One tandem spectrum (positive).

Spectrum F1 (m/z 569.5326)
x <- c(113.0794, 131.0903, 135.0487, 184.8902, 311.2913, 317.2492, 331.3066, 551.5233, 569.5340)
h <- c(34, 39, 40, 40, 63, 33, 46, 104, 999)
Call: Likely inorganic or metal-containing ion. This scan alone may not settle the call. RT = 507 s

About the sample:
Organism: Acinonyx jubatus
MS platform: maXis
Study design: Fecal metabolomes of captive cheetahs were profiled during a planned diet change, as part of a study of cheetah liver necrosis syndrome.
Treatment: diet transition phase 1
Method: C18 UHPLC, maXis Q-TOF, positive mode
Extract: 50% methanol
Material: feces
Title: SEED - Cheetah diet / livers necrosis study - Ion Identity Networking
